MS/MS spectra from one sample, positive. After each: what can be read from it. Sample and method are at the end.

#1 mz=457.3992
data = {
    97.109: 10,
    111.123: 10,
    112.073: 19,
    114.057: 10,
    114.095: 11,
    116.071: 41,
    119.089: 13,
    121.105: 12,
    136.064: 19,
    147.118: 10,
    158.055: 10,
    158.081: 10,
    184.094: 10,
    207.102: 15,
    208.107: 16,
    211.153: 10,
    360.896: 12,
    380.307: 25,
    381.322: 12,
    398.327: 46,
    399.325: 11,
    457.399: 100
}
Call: Neutral losses: C3H9N to 398.327. Small ions: 116.071 C5H10NO2+. Tentative formulas, best first: C26H53N2O4+ (45% of fragment height). Retention 392 s.

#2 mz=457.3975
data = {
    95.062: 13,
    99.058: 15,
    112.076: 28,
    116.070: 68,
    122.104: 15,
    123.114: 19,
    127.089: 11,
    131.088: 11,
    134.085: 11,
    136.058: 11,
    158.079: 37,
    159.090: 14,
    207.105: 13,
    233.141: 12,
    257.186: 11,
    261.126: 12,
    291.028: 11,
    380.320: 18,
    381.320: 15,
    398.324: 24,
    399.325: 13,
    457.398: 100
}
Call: Neutral losses: C3H9N to 398.324. Small ions: 116.070 C5H10NO2+, 95.062 C5H7N2+. Retention 394 s.

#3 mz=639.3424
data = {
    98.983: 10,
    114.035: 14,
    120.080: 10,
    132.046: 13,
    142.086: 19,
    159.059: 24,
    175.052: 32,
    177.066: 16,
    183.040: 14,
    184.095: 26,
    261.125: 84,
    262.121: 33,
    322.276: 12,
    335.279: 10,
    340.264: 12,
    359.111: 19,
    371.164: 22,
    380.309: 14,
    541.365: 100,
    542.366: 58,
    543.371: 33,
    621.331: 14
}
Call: Neutral losses: H2O to 621.331, H3PO4 to 541.365. Tentative formulas, best first: C31H51N4O8S+ (100% of fragment height). Retention 405 s.

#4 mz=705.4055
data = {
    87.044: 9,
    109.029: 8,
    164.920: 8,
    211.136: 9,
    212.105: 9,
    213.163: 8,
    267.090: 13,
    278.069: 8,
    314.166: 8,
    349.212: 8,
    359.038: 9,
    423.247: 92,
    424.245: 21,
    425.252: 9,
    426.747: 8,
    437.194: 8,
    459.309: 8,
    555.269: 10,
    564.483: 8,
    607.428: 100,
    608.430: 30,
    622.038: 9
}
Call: Neutral losses: H3PO4 to 607.428. Small ions: 87.044 C4H7O2+. Retention 410 s.

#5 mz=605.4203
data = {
    91.064: 2,
    119.087: (2, "C9H11+"),
    134.085: 2,
    147.065: (2, "C6H11O4+"),
    166.081: 2,
    168.970: 2,
    199.092: (2, "C8H16NaO4+"),
    219.137: 2,
    223.093: 2,
    301.139: 5,
    302.139: 3,
    303.189: 2,
    305.250: (2, "C20H33O2+"),
    310.151: 2,
    313.201: 2,
    325.210: 3,
    327.190: 3,
    327.228: 16,
    328.236: 5,
    593.896: 2,
    602.902: 2,
    605.421: (100, "precursor")
}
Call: [M+Na]+ of C30H62O10; a weak lead is Polidocanol, CCCCCCCCCCCCOCCOCCOCCOCCOCCOCCOCCOCCOCCO or something close to it. Another ion of the same compound would help confirm this. Retention 433 s.

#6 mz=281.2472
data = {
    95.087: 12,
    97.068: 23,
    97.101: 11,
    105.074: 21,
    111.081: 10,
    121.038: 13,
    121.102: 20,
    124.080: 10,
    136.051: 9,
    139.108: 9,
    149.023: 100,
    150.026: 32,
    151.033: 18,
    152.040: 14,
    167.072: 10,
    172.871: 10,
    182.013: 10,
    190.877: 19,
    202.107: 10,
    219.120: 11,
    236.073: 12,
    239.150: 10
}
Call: Best ion formula, uncertain: C18H33O2+. Some main peaks are unassigned, so the spectrum may be mixed. Retention 447 s.

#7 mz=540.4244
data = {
    81.071: (8, "C6H9+"),
    102.091: (28, "C5H12NO+"),
    110.092: 7,
    123.118: (22, "C9H15+"),
    128.112: 8,
    131.039: 8,
    136.067: 12,
    144.067: (8, "C6H10NO3+"),
    283.263: (35, "C18H35O2+"),
    284.261: (15, "C17H34NO2+"),
    284.818: 8,
    291.224: 8,
    300.289: (14, "C18H38NO2+"),
    327.227: 24,
    340.321: (100, "C21H42NO2+"),
    341.322: 33,
    342.328: 14,
    366.323: 8,
    366.345: 10,
    367.339: 8,
    397.021: 8,
    540.423: (37, "precursor")
}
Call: Best ion formula, uncertain: C31H58NO6+. Retention 449 s.

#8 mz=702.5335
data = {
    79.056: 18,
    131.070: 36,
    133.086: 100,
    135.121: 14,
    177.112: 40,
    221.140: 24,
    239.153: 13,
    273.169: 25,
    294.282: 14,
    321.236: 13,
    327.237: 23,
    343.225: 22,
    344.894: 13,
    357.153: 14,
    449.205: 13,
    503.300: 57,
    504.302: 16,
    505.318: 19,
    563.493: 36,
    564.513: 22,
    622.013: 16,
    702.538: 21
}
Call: Small ions: 79.056 C6H7+. Retention 453 s.

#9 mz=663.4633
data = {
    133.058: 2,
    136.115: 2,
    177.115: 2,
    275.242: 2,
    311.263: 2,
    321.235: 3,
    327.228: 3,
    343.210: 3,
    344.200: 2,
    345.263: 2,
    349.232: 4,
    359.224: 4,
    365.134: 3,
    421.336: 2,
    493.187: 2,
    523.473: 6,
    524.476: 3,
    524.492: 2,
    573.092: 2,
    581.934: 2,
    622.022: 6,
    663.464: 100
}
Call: Best ion formula, uncertain: C33H68NaO11+. Another ion of the same compound would help confirm this. Retention 455 s.

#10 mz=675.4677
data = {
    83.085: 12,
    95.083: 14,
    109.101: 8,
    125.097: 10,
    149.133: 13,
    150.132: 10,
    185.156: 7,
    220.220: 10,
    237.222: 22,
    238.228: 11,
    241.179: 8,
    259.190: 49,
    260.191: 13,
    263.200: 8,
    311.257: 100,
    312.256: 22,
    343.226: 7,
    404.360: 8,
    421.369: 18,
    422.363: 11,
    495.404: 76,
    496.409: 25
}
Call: Neutral losses: C6H12O6 to 495.404. Small ions: 83.085 C6H11+. Retention 468 s.

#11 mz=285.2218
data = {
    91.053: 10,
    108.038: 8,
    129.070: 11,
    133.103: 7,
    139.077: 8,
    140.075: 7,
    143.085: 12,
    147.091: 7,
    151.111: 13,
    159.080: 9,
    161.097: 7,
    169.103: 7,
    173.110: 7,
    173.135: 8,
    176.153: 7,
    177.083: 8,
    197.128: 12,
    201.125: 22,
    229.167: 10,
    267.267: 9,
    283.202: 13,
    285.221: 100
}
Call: Best ion formula, uncertain: C20H29O+. Retention 468 s.

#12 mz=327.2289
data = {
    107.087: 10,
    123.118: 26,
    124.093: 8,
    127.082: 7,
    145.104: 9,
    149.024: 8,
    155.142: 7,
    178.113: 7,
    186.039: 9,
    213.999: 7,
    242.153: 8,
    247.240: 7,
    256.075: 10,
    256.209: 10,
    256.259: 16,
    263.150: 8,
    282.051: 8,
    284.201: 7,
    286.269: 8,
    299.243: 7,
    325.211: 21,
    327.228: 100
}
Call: Composition C20H32NaO2+; not identified further. Another ion of the same compound would help confirm this. Retention 476 s.

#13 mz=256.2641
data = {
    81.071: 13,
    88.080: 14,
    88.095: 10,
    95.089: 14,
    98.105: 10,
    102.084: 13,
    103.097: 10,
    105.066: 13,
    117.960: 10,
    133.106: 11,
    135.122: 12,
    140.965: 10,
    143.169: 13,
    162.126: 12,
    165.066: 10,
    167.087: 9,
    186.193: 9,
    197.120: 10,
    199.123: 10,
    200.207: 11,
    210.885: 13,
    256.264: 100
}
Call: Best ion formula, uncertain: C16H34NO+. This scan alone may not settle the call. Some main peaks are unassigned, so the spectrum may be mixed. Retention 479 s.

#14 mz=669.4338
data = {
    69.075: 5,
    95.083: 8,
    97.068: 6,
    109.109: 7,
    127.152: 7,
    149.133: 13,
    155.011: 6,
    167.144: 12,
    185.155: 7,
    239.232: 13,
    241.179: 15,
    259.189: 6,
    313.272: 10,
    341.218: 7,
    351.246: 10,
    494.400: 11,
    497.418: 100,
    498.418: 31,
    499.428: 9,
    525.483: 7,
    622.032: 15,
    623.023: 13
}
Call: Tentative formulas, best first: C38H62NaO8+ (66% of fragment height). Retention 479 s.

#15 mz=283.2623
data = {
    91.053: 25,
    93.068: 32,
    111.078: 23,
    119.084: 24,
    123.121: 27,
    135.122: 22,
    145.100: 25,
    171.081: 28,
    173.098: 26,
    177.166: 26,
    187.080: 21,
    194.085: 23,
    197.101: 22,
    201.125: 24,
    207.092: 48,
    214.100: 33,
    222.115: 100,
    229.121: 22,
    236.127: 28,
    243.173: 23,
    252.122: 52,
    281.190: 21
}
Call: Best ion formula, uncertain: C18H35O2+. This scan alone may not settle the call. Some main peaks are unassigned, so the spectrum may be mixed. Retention 481 s.

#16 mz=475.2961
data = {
    147.116: (4, "C11H15+"),
    175.016: 3,
    251.046: (100, "C12H12O4P+"),
    251.085: 2,
    252.050: 14,
    307.108: (98, "C16H20O4P+ loss of C12H24"),
    308.110: 23,
    309.115: 2,
    363.170: (84, "C20H28O4P+ loss of C8H16"),
    364.174: 23,
    365.176: 3,
    419.233: (12, "C24H36O4P+ loss of C4H8"),
    420.240: 3
}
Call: Likely formula C28H43O4P ([M+H]+, ion C28H44O4P+). Class: Organic phosphoric acids and derivatives. Retention 484 s.
Possible structures for C28H43O4P [M+H]+ (probability): bis(2,4-ditert-butylphenyl) hydrogen phosphate, CC(C)(C)c1ccc(OP(=O)(O)Oc2ccc(C(C)(C)C)cc2C(C)(C)C)c(C(C)(C)C)c1 30% | bis(2,6-ditert-butylphenyl) hydrogen phosphate, CC(C)(C)c1cccc(C(C)(C)C)c1OP(=O)(O)Oc1c(C(C)(C)C)cccc1C(C)(C)C 7% | CC(C)(C)CC(C)(C)c1ccc(OP(=O)(O)Oc2ccc(C(C)(C)CC(C)(C)C)cc2)cc1 4% | bis(3,5-ditert-butylphenyl) hydrogen phosphate, CC(C)(C)c1cc(OP(=O)(O)Oc2cc(C(C)(C)C)cc(C(C)(C)C)c2)cc(C(C)(C)C)c1 3% | not listed 56%

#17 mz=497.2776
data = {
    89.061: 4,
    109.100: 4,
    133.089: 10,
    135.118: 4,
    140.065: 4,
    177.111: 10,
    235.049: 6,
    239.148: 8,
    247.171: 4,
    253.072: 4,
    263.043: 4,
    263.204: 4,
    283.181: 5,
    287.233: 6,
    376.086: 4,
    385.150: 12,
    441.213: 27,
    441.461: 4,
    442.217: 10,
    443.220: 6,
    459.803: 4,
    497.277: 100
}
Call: Composition C28H43NaO4P+; not identified further. Another ion of the same compound would help confirm this. Retention 484 s.

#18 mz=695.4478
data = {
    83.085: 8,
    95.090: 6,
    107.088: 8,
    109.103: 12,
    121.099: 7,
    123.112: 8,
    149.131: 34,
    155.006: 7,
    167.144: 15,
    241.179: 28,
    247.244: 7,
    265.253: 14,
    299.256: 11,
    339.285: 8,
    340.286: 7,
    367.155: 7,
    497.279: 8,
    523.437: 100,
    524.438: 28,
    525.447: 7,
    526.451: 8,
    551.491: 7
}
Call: Small ions: 109.103 C8H13+, 83.085 C6H11+. Retention 487 s.

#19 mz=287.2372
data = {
    95.084: (12, "C7H11+ loss of C13H20O"),
    107.086: (25, "C8H11+ loss of C12H20O"),
    109.063: (12, "C7H9O+ loss of C13H22"),
    109.101: (20, "C8H13+ loss of C12H18O"),
    116.060: 14,
    131.087: (11, "C10H11+ loss of C10H20O"),
    133.099: (13, "C10H13+ loss of C10H18O"),
    135.080: (48, "C9H11O+ loss of C11H20"),
    145.102: (12, "C11H13+ loss of C9H18O"),
    147.114: 13,
    149.097: (16, "C10H13O+ loss of C10H18"),
    157.101: (12, "C12H13+ loss of C8H18O"),
    159.117: (12, "C12H15+ loss of C8H16O"),
    173.135: 11,
    175.148: (12, "C13H19+ loss of C7H12O"),
    185.132: (19, "C14H17+ loss of C6H14O"),
    199.146: (18, "C15H19+ loss of C5H12O"),
    205.157: (14, "C14H21O+ loss of C6H10"),
    217.155: 11,
    269.227: (18, "C20H29+ loss of H2O"),
    285.217: 35,
    287.236: (100, "precursor")
}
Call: Likely formula C20H30O ([M+H]+, ion C20H31O+). Retention 495 s.

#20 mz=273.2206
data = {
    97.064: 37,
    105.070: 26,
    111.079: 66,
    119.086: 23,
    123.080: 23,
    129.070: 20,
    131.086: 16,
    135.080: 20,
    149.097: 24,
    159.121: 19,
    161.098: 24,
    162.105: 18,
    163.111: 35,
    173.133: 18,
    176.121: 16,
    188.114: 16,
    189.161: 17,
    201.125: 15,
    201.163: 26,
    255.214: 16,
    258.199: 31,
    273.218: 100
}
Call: No annotation. Retention 496 s.

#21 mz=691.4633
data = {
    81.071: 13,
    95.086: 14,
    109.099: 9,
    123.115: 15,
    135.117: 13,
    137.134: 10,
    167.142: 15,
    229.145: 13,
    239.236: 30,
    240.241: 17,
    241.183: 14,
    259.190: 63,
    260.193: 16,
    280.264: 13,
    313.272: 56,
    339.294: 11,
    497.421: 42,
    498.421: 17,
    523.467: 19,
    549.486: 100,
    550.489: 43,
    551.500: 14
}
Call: Small ions: 137.134 C10H17+, 81.071 C6H9+. Retention 497 s.

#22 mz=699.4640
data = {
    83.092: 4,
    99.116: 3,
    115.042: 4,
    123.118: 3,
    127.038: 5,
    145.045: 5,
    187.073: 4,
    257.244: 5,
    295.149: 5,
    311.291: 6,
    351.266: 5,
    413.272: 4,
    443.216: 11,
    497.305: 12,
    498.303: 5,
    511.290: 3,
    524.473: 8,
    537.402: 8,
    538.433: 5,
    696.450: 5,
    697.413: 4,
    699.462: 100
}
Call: Small ions: 123.118 C9H15+, 99.116 C7H15+. Retention 500 s.

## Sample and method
Source given for the study: environmental samples
Acquired on: maXis
Preparation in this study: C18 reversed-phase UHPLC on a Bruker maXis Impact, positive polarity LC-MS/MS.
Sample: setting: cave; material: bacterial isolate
Dataset: Cave Bacteria Metabolic Profiling
Repository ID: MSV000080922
